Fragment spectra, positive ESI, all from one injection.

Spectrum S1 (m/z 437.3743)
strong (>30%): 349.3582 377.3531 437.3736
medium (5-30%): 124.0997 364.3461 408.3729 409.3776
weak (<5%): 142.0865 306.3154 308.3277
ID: Ion formula probably C26H49N2O3+. RT 20.7 min.
Peak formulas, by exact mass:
m/z 142.0865 C7H12NO2+
m/z 306.3154 C21H40N+
m/z 349.3582 C23H45N2+ loss of C3H4O3
m/z 377.3531 C24H45N2O+ loss of C2H4O2
m/z 437.3736 C26H49N2O3+ (precursor)

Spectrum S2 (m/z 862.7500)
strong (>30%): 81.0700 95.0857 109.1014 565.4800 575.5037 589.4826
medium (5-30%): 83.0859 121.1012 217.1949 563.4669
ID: Ion C53H100NO7+, likely [M+NH4]+ of C53H96O7; structure open. Likely class: Glycerolipids. RT 20.7 min.
Peak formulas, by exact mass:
m/z 81.0700 C6H9+
m/z 83.0859 C6H11+
m/z 95.0857 C7H11+
m/z 109.1014 C8H13+
m/z 121.1012 C9H13+
m/z 217.1949 C16H25+
m/z 563.4669 C35H63O5+
m/z 575.5037 C37H67O4+
m/z 589.4826 C37H65O5+

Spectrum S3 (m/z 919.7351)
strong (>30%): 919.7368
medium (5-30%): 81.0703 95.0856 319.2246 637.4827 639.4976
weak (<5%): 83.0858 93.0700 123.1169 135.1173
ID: Ion formula probably C57H100NaO7+. RT 20.8 min.
Peak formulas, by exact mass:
m/z 81.0703 C6H9+
m/z 83.0858 C6H11+
m/z 93.0700 C7H9+
m/z 95.0856 C7H11+
m/z 123.1169 C9H15+
m/z 135.1173 C10H15+
m/z 319.2246 C18H32NaO3+
m/z 919.7368 C57H100NaO7+ (precursor)

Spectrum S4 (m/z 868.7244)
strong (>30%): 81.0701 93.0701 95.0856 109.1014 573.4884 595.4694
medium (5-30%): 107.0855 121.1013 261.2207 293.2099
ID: Small ions: 121.1013 C9H13+, 109.1014 C8H13+, 107.0855 C8H11+, 95.0856 C7H11+, 93.0701 C7H9+, 81.0701 C6H9+. Formula: undetermined. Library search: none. RT 20.8 min.

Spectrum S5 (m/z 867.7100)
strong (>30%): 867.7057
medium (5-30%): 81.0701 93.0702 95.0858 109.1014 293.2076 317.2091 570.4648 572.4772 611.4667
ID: Ion formula probably C53H96NaO7+. RT 21.1 min.
Peak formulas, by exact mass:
m/z 81.0701 C6H9+
m/z 93.0702 C7H9+
m/z 95.0858 C7H11+
m/z 109.1014 C8H13+
m/z 293.2076 C16H30NaO3+
m/z 317.2091 C18H30NaO3+
m/z 611.4667 C37H64NaO5+
m/z 867.7057 C53H96NaO7+ (precursor)

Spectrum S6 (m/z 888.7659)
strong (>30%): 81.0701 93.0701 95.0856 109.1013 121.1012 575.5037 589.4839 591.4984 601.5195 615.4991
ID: Ion formula probably C55H102NO7+. RT 21.2 min.
Peak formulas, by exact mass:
m/z 81.0701 C6H9+
m/z 93.0701 C7H9+
m/z 95.0856 C7H11+
m/z 109.1013 C8H13+
m/z 121.1012 C9H13+
m/z 575.5037 C37H67O4+
m/z 589.4839 C37H65O5+
m/z 591.4984 C37H67O5+
m/z 601.5195 C39H69O4+
m/z 615.4991 C39H67O5+

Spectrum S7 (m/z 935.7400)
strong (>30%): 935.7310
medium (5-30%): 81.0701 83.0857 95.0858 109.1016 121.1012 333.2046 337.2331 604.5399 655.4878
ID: Small ions: 121.1012 C9H13+, 109.1016 C8H13+, 95.0858 C7H11+, 83.0857 C6H11+, 81.0701 C6H9+. Formula: undetermined. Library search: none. RT 21.2 min.

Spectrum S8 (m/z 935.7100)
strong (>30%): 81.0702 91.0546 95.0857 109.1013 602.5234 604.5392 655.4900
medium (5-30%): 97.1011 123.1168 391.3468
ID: Ion formula probably C57H100KO7+. RT 21.2 min.
Peak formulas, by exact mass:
m/z 81.0702 C6H9+
m/z 91.0546 C7H7+
m/z 95.0857 C7H11+
m/z 97.1011 C7H13+
m/z 109.1013 C8H13+
m/z 123.1168 C9H15+
m/z 655.4900 C36H72KO7+

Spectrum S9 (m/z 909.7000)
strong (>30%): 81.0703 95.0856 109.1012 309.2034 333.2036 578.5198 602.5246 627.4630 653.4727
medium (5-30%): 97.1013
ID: Ion formula probably C55H98KO7+. RT 21.2 min.
Peak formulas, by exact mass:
m/z 81.0703 C6H9+
m/z 95.0856 C7H11+
m/z 97.1013 C7H13+
m/z 109.1012 C8H13+
m/z 578.5198 C39H71K+•
m/z 602.5246 C39H70O4+•
m/z 653.4727 C36H70KO7+

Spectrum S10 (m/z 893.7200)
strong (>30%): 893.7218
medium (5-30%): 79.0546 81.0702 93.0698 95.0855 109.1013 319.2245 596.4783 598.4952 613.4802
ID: Ion formula probably C55H98NaO7+. RT 21.3 min.
Peak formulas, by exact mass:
m/z 79.0546 C6H7+
m/z 81.0702 C6H9+
m/z 93.0698 C7H9+
m/z 95.0855 C7H11+
m/z 109.1013 C8H13+
m/z 319.2245 C18H32NaO3+
m/z 893.7218 C55H98NaO7+ (precursor)

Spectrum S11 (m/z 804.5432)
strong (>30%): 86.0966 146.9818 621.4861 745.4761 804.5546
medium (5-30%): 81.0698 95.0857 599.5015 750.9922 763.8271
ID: Small ions: 95.0857 C7H11+, 86.0966 C5H12N+, 81.0698 C6H9+. Formula: undetermined. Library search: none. RT 21.3 min.

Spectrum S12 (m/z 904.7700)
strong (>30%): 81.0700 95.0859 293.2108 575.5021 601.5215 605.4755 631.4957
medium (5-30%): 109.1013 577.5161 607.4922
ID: Small ions: 109.1013 C8H13+, 95.0859 C7H11+, 81.0700 C6H9+. Formula: undetermined. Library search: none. RT 21.4 min.

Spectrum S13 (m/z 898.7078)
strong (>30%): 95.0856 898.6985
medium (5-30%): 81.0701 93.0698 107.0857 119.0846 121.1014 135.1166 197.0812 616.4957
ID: Small ions: 135.1166 C10H15+, 121.1014 C9H13+, 107.0857 C8H11+, 95.0856 C7H11+, 93.0698 C7H9+, 81.0701 C6H9+. Formula: undetermined. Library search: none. RT 21.5 min.

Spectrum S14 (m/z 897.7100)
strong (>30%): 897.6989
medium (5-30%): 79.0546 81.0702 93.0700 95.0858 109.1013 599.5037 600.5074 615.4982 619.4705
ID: Small ions: 109.1013 C8H13+, 95.0858 C7H11+, 93.0700 C7H9+, 81.0702 C6H9+, 79.0546 C6H7+. Formula: undetermined. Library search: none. RT 21.6 min.

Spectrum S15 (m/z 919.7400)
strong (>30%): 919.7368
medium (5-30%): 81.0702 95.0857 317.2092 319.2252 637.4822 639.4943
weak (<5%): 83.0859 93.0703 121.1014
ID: Ion formula probably C57H100NaO7+. RT 21.6 min.
Peak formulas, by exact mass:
m/z 81.0702 C6H9+
m/z 83.0859 C6H11+
m/z 93.0703 C7H9+
m/z 95.0857 C7H11+
m/z 121.1014 C9H13+
m/z 317.2092 C18H30NaO3+
m/z 319.2252 C18H32NaO3+
m/z 639.4943 C39H68NaO5+
m/z 919.7368 C57H100NaO7+ (precursor)

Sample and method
Species: Serratia plymuthica
Acquired on: Q-Exactive
Preparation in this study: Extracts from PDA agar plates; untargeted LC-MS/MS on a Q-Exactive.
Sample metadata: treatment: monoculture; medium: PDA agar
Data set: Fusarium - Serratia Interaction
Keywords: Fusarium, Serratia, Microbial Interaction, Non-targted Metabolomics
